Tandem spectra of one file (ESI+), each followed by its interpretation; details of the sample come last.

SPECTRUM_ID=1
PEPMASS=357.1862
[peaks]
357.1878: 100 [C14H25N6O5+ (precursor)]
340.1609: 9 [C14H22N5O5+ (loss of NH3)]
315.1649: 11 [C13H23N4O5+ (loss of CH2N2)]
286.1494: 7 [C11H20N5O4+ (loss of C3H5NO)]
240.1339: 10 [C11H18N3O3+ (loss of C3H7N3O2)]
229.1284: 20 [C9H17N4O3+ (loss of C5H8N2O2)]
227.1139: 7 [C9H15N4O3+ (loss of C5H10N2O2)]
175.1189: 18 [C6H15N4O2+ (loss of C8H10N2O3)]
158.0939: 10
155.0826: 10 [C7H11N2O2+]
-> Best ion formula, uncertain: C14H25N6O5+. Observed at 39 s.
Chance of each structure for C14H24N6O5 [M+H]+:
PyroGlu-Ala-Arg, CC(NC(=O)C1CCC(=O)N1)C(=O)NC(CCCN=C(N)N)C(=O)O 0.14
other 0.86

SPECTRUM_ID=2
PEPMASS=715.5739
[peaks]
575.5570: 35
575.5040: 13
574.5538: 100 [C38H72NO2+ (loss of C2H8NO4P)]
573.5047: 27
572.5012: 32 [C37H66NO3+ (loss of C3H14NO3P)]
557.5448: 24
556.5417: 50
554.4899: 13
348.3251: 21 [C23H42NO+]
304.2995: 28 [C21H38N+]
-> Tentatively the lipid PE-Cer 38:2;O2 (C40H79N2O6P, [M+H]+). Observed at 1172 s.

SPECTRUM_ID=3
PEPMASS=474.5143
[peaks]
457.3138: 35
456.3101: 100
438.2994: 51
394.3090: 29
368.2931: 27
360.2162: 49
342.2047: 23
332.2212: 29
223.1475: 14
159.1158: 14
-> Formula: undetermined. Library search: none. Observed at 647 s.

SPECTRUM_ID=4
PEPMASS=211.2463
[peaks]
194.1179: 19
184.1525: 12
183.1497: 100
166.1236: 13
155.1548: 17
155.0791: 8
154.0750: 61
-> Formula: undetermined. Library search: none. Observed at 209 s.

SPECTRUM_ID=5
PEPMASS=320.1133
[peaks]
284.0914: 30 [C16H14NO4+ (loss of 2 H2O)]
257.1010: 23
256.0976: 86 [C15H14NO3+ (loss of CH2O2 + H2O)]
246.0758: 25 [C13H12NO4+ (loss of C3H6O2)]
228.1025: 15 [C14H14NO2+ (loss of C2H4O4)]
219.0854: 21
218.0814: 100 [C12H12NO3+ (loss of C4H6O3)]
206.0454: 35 [C10H8NO4+ (loss of C6H10O2)]
200.0711: 37 [C12H10NO2+ (loss of C4H8O4)]
188.0347: 66 [C10H6NO3+ (loss of C6H12O3)]
-> Ion C16H18NO6+, likely [M+H]+ of C16H17NO6; structure open. Observed at 312 s.

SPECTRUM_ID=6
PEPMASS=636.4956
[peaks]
594.4912: 5
593.4902: 11 [C33H70O6P+ (loss of HNCO)]
497.4868: 8
496.4778: 32
495.4756: 100 [C32H63O3+ (loss of C2H8NO4P)]
369.2385: 8 [C17H38O6P+]
285.2788: 7 [C18H37O2+]
283.2654: 5
269.2839: 20 [C18H37O+]
268.2652: 7 [C17H34NO+]
-> Best ion formula, uncertain: C34H71NO7P+. Observed at 923 s.

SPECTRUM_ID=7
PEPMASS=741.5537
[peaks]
604.5632: 18 [C39H74NO3+ (loss of C2H4NO4P)]
603.5517: 16
602.5453: 26
601.5355: 29
600.5326: 100 [C39H70NO3+ (loss of C2H8NO4P)]
583.5240: 16
582.5206: 40
564.5120: 13
376.3194: 23 [C24H42NO2+]
285.2577: 19 [C21H33+]
-> Best ion formula, uncertain: C41H78N2O7P+. Observed at 1084 s.

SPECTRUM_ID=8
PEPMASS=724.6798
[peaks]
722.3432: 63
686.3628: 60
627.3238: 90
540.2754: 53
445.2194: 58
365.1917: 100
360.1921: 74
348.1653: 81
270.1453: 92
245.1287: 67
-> Best ion formula, uncertain: C45H90NO5+. Observed at 267 s.

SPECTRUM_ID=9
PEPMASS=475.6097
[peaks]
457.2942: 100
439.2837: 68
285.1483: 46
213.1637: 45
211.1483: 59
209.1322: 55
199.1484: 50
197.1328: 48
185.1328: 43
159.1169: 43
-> Low-mass fragments fit 159.1169 C12H15+. Formula: undetermined. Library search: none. Observed at 795 s.

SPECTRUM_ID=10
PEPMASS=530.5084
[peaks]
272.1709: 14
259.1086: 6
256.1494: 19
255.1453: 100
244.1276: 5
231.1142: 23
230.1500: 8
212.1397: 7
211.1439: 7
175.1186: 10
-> Ranked ion formulas (unconfirmed): C32H68NO4+ 0.08. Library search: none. Observed at 210 s.

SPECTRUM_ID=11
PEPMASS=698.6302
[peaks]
696.3676: 7
569.2810: 10
459.2530: 9
458.2493: 29
441.2245: 11
272.1720: 17
256.1483: 10
255.1454: 100 [C13H21NO4+•]
230.1498: 6
159.0914: 7
-> Best ion formula, uncertain: C42H84NO6+. Observed at 221 s.

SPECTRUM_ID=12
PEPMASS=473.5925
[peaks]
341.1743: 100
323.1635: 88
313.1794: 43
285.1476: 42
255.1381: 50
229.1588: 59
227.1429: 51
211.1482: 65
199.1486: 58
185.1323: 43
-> Formula: undetermined. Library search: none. Observed at 836 s.

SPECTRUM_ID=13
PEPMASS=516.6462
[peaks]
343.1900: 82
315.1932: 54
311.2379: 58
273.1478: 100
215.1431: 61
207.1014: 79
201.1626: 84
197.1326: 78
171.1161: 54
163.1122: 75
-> Formula: undetermined. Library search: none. Observed at 674 s.

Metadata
Source: Sorangium cellulosum
Instrument: maXis 4G
Study design: Method development for SPL-MS2, a data acquisition approach for LC-MS2 of myxobacterial extracts, compared with standard auto-MS2. Two Sorangium cellulosum strains were grown in several media, and extracts pooled from three biological replicates were measured in technical triplicate, together with medium blanks.
Sample metadata: method: auto-MS2; strain: So ceGT47; extract: culture extract; medium: H medium
Title: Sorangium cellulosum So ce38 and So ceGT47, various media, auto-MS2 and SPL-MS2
Tags: myxobacteria, Sorangium cellulosum, SPL-MS2
Repository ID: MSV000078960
